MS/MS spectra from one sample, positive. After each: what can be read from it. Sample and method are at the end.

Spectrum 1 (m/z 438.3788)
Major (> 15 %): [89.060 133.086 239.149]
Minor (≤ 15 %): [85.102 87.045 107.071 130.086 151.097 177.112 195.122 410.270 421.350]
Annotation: C23H52NO6+; most likely C23H48O6 as [M+NH4]+. No structure assigned. Class: Organooxygen compounds. (p = 0.89). Eluted at 977 s.
Candidates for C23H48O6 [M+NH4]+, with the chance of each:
  2-[2-[2-[2-(2-tridecoxyethoxy)ethoxy]ethoxy]ethoxy]ethanol, CCCCCCCCCCCCCOCCOCCOCCOCCOCCO 20%
  CCCCCCCCCCCC(C)OCCOCCOCCOCCOCCO (in silico) 11%
  other 69%
Peaks:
  151.097 = C6H15O4+
  195.122 = C8H19O5+
  239.149 = C10H23O6+

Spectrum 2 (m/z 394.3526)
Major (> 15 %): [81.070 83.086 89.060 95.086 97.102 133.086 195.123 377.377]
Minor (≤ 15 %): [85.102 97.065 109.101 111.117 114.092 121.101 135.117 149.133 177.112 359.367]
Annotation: Best ion formula, uncertain: C21H48NO5+. (p = 0.57). Eluted at 979 s.
Candidates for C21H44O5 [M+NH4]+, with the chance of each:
  2-[2-[2-(2-tridecoxyethoxy)ethoxy]ethoxy]ethanol, CCCCCCCCCCCCCOCCOCCOCCOCCO 29%
  other 71%
Peaks:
  81.070 = C6H9+
  83.086 = C6H11+
  85.102 = C6H13+
  95.086 = C7H11+
  97.065 = C6H9O+
  97.102 = C7H13+
  109.101 = C8H13+
  111.117 = C8H15+
  121.101 = C9H13+
  135.117 = C10H15+
  149.133 = C11H17+
  195.123 = C8H19O5+

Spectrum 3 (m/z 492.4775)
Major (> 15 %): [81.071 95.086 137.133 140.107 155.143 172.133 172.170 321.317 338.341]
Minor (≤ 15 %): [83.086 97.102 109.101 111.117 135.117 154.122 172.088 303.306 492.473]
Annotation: Best ion formula, uncertain: C32H62NO2+. (p = 0.81). Eluted at 979 s.
Peaks:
  81.071 = C6H9+
  83.086 = C6H11+
  95.086 = C7H11+
  97.102 = C7H13+
  109.101 = C8H13+
  111.117 = C8H15+
  135.117 = C10H15+
  137.133 = C10H17+
  140.107 = C8H14NO+
  154.122 = C9H16NO+
  155.143 = C10H19O+
  172.133 = C9H18NO2+
  172.170 = C10H22NO+
  303.306 = C22H39+
  321.317 = C22H41O+
  492.473 = precursor

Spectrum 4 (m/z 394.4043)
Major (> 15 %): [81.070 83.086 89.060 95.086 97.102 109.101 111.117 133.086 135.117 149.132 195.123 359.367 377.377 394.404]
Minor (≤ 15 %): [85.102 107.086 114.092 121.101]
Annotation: The ion is C26H52NO+. (p = 1.00). Eluted at 980 s.
Peaks:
  81.070 = C6H9+
  83.086 = C6H11+
  85.102 = C6H13+
  95.086 = C7H11+
  97.102 = C7H13+
  107.086 = C8H11+
  109.101 = C8H13+
  111.117 = C8H15+
  114.092 = C6H12NO+
  121.101 = C9H13+
  135.117 = C10H15+
  149.132 = C11H17+
  359.367 = C26H47+
  394.404 = precursor

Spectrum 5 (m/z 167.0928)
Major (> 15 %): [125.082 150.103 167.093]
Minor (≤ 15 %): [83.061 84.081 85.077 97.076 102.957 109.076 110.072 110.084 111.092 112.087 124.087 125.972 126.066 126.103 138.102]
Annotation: C7H11N4O+; most likely C7H10N4O as [M+H]+. No structure assigned. Class: Organonitrogen compounds. (p = 0.89). Eluted at 982 s.
Candidates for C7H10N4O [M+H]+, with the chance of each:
  CC(=O)Nc1nc(C)nc(C)n1 (in silico) 9%
  CC(=O)Nc1nnc(C)c(C)n1 (in silico) 5%
  N-(4-amino-2-methylpyrimidin-5-yl)acetamide, CC(=O)Nc1cnc(C)nc1N 4%
  other 82%
Peaks:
  109.076 = C6H9N2+
  112.087 = C5H10N3+
  124.087 = C6H10N3+
  125.082 = C5H9N4+
  167.093 = precursor

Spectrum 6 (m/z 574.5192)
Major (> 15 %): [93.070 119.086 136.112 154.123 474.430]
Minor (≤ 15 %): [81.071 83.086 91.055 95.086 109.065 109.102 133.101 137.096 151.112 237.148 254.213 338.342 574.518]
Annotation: Best ion formula, uncertain: C37H68NO3+. (p = 0.72). Eluted at 989 s.
Peaks:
  81.071 = C6H9+
  83.086 = C6H11+
  91.055 = C7H7+
  93.070 = C7H9+
  95.086 = C7H11+
  109.065 = C7H9O+
  109.102 = C8H13+
  119.086 = C9H11+
  133.101 = C10H13+
  136.112 = C9H14N+
  137.096 = C9H13O+
  151.112 = C10H15O+
  154.123 = C9H16NO+
  237.148 = C14H21O3+
  338.342 = C22H44NO+
  574.518 = precursor

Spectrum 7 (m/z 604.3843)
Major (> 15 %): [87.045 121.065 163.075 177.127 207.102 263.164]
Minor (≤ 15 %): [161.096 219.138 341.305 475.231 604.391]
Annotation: Likely Cc1cc(CCC(=O)OCCOCCOCCOC(=O)CCc2cc(C)c(O)c(C(C)(C)C)c2)cc(C(C)(C)C)c1O (C34H50O8, [M+NH4]+). Class: Benzene and substituted derivatives. (p = 0.84). Eluted at 992 s.
Candidates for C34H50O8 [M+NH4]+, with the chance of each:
  Cc1cc(CCC(=O)OCCOCCOCCOC(=O)CCc2cc(C)c(O)c(C(C)(C)C)c2)cc(C(C)(C)C)c1O 84%
  other 16%
Peaks:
  87.045 = C4H7O2+
  121.065 = C8H9O+
  163.075 = C10H11O2+
  177.127 = C12H17O+ from *Cc1cc(C)c(O)c(C(C)(C)C)c1
  207.102 = C12H15O3+
  219.138 = C14H19O2+ from *C(=O)CCc1cc(C)c(O)c(C(C)(C)C)c1
  263.164 = C16H23O3+ from *CCOC(=O)CCc1cc(C)c(O)c(C(C)(C)C)c1
  604.391 = precursor

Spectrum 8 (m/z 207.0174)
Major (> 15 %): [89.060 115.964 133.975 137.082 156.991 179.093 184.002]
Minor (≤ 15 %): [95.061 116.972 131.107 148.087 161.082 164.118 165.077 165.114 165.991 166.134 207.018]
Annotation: By mass alone: 95.061 C5H7N2+. Eluted at 993 s.

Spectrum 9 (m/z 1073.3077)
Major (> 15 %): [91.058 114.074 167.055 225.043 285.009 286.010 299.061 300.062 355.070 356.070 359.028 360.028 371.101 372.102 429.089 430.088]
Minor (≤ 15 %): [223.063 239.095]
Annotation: Reads as siloxane background ion. (p = 0.95). Eluted at 995 s.

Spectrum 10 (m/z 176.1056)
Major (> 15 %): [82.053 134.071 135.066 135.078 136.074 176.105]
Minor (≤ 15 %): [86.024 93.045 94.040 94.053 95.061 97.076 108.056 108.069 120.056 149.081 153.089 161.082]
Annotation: By mass alone: 149.081 C6H13O4+, 134.071 C7H8N3+. Eluted at 998 s.

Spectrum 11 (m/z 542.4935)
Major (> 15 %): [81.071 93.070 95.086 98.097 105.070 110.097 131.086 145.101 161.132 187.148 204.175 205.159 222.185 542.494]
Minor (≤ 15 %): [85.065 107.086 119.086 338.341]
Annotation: Ranked ion formulas (unconfirmed): C36H64NO2+ (score 0.92, explains 75%). The first would be C36H63NO2 as [M+H]+. If C36H64NO2+: assigned ions: 222.185 C14H24NO+, 205.159 C14H21O+, 204.175 C14H22N+, 187.148 C14H19+, 161.132 C12H17+, 145.101 C11H13+, 131.086 C10H11+, 119.086 C9H11+, 110.097 C7H12N+, 107.086 C8H11+, 105.070 C8H9+, 98.097 C6H12N+, 95.086 C7H11+, 93.070 C7H9+, 85.065 C5H9O+, 81.071 C6H9+. Eluted at 999 s.

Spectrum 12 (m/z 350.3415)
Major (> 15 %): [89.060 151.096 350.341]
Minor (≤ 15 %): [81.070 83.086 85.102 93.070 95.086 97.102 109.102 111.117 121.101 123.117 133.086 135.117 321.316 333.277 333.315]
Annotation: The ion is C23H44NO+. Eluted at 1002 s.

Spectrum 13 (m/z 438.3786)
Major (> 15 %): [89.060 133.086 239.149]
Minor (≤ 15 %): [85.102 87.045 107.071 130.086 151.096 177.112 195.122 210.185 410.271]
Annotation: C23H52NO6+; most likely C23H48O6 as [M+NH4]+. No structure assigned. Class: Organooxygen compounds. (p = 0.89). Eluted at 1002 s.
Candidates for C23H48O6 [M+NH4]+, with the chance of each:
  2-[2-[2-[2-(2-tridecoxyethoxy)ethoxy]ethoxy]ethoxy]ethanol, CCCCCCCCCCCCCOCCOCCOCCOCCOCCO 20%
  CCCCCCCCCCCC(C)OCCOCCOCCOCCOCCO (in silico) 11%
  other 69%
Peaks:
  151.096 = C6H15O4+
  195.122 = C8H19O5+
  239.149 = C10H23O6+

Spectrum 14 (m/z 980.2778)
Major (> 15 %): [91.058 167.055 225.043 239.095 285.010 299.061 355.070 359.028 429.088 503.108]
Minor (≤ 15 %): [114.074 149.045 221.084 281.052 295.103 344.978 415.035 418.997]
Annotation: Reads as siloxane background ion. (p = 0.95). Eluted at 1003 s.

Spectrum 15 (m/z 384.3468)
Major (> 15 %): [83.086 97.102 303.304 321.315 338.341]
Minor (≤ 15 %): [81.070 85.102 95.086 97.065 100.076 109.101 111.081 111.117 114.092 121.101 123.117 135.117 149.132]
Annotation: The ion is C23H46NO3+. Eluted at 1007 s.

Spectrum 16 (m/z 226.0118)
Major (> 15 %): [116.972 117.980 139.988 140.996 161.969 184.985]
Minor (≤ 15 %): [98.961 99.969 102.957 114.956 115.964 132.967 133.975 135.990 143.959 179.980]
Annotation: Reads as inorganic or metal-containing ion. (p = 0.80). Eluted at 1007 s.

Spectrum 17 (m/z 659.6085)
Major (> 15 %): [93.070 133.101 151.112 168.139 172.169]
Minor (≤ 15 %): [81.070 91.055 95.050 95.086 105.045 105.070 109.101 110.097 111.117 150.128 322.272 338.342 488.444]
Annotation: Ranked ion formulas (unconfirmed): C42H79N2O3+ (score 0.75, explains 93%). The first would be C42H78N2O3 as [M+H]+. If C42H79N2O3+: peaks explained: 338.342 C22H44NO+, 172.169 C10H22NO+, 168.139 C10H18NO+, 151.112 C10H15O+, 150.128 C10H16N+, 133.101 C10H13+, 110.097 C7H12N+, 105.070 C8H9+, 95.050 C6H7O+, 93.070 C7H9+, 91.055 C7H7+. Eluted at 1008 s.

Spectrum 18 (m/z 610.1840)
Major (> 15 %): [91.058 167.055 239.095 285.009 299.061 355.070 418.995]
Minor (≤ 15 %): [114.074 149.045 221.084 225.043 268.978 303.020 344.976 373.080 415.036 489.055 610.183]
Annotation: Reads as siloxane background ion. (p = 0.95). Eluted at 1011 s.

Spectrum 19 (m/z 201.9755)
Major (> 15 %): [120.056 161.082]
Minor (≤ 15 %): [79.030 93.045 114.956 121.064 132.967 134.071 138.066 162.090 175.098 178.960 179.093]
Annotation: Unknown. Eluted at 1012 s.

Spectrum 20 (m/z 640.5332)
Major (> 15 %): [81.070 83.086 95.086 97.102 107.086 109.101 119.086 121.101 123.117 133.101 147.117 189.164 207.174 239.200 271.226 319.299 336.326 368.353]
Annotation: By mass alone: 147.117 C11H15+, 133.101 C10H13+, 123.117 C9H15+, 121.101 C9H13+, 119.086 C9H11+, 109.101 C8H13+, 107.086 C8H11+, 97.102 C7H13+, 95.086 C7H11+, 83.086 C6H11+, 81.070 C6H9+. Eluted at 1012 s.

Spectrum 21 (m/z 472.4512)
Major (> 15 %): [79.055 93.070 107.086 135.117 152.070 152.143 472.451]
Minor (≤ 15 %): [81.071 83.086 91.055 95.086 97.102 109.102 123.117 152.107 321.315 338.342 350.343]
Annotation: Best ion formula, uncertain: C32H58NO+. (p = 0.88). Eluted at 1013 s.
Candidates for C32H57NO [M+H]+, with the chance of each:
  CCN(CC)CC1=C2CC(O)CCC2(C)C2CCC3(C)C(C(C)CCCC(C)C)CCC3C2C1 18%
  CCCCCNOC1CCC2(C)C(=CCC3C2CCC2(C)C(C(C)CCCC(C)C)CCC32)C1 13%
  CCC(N)(CC)C1=C2CC(O)CCC2(C)C2CCC3(C)C(C(C)CCCC(C)C)CCC3C2C1 10%
  CC(C)CCCC(C)C1CCC2C3CCC4=CC(NCCCCCO)CCC4(C)C3CCC12C 6%
  CCCCCNC1(O)CCC2(C)C(=CCC3C2CCC2(C)C(C(C)CCCC(C)C)CCC32)C1 6%
  other 47%
Peaks:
  79.055 = C6H7+
  81.071 = C6H9+
  93.070 = C7H9+
  107.086 = C8H11+
  109.102 = C8H13+
  123.117 = C9H15+
  135.117 = C10H15+
  152.143 = C10H18N+
  338.342 = C22H44NO+
  472.451 = precursor

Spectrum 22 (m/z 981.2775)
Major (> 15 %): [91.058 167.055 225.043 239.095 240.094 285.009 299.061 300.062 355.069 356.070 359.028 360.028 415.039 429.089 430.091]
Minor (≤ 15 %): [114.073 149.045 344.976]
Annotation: Reads as siloxane background ion. (p = 0.95). Eluted at 1015 s.

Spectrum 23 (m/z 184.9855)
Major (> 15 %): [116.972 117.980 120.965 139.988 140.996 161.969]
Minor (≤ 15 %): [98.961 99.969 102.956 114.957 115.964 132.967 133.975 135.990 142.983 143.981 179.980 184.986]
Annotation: Reads as inorganic or metal-containing ion. (p = 0.80). Eluted at 1017 s.

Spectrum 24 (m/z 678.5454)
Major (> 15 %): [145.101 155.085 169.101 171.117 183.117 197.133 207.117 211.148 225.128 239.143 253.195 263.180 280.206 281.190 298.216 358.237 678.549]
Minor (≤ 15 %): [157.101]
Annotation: By mass alone: 171.117 C13H15+, 155.085 C12H11+, 145.101 C11H13+. Eluted at 1017 s.

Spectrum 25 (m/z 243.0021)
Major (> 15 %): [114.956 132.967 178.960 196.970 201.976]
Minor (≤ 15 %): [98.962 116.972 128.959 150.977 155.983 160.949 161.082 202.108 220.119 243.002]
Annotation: Reads as inorganic or metal-containing ion. (p = 0.80). Eluted at 1020 s.

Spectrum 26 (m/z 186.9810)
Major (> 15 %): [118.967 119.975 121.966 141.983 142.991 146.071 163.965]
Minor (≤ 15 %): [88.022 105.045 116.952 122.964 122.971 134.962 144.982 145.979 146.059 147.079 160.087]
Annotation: Reads as inorganic or metal-containing ion. (p = 0.80). Eluted at 1021 s.

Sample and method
Source given for the study: Microbiota
Acquired on: Q Exactive
This injection: method: Q Exactive; material: coral reef dissolved organic matter
Study: 190325 TX CU18 MCSMAC MeOH H20 FA
Repository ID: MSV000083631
